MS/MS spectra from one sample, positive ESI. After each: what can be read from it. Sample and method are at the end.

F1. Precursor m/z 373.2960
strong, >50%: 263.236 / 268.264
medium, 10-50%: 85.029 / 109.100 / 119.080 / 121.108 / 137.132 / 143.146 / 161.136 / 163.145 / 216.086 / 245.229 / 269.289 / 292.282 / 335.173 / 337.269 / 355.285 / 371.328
Composition C21H41O5+; not identified further. A better scan would help confirm this. Some main peaks are unassigned, so the spectrum may be mixed. Elutes at 5.9 min.

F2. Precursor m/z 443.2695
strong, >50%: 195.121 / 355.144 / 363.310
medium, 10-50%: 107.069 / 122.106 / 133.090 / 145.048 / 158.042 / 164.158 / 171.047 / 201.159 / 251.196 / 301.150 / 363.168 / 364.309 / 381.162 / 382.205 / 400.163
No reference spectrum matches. Formula: undetermined. Precursor loses SO3 to 363.310. Fragments with one fitting formula: 107.069 C4H11O3+. Elutes at 5.9 min.

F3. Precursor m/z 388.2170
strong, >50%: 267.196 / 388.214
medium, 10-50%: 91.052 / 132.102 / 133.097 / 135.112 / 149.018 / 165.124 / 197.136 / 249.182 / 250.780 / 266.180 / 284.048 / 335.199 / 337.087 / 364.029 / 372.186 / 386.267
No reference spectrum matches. Formula: undetermined. Fragments with one fitting formula: 135.112 C5H15N2O2+. Elutes at 4.7 min.

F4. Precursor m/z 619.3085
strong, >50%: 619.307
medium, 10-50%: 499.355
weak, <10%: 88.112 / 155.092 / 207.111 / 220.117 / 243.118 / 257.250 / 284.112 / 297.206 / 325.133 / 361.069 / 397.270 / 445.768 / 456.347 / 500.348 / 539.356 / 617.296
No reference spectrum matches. Formula: undetermined. Fragments with one fitting formula: 88.112 C5H14N+. Elutes at 5.9 min.

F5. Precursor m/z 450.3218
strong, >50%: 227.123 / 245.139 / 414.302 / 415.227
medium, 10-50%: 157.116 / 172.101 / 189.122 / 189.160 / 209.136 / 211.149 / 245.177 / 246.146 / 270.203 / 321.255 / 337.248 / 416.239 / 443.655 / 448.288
Best ion formula, uncertain: C26H44NO5+. Some main peaks are unassigned, so the spectrum may be mixed. Elutes at 4.4 min.

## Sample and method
Sample origin: Homo sapiens
Acquired on: maXis
Material: skin swab, Armpit
Method: C18 positive ESI, maXis Q-TOF
Time: week 6
Clinical group: healthy
Treatment: common beauty products applied
Title: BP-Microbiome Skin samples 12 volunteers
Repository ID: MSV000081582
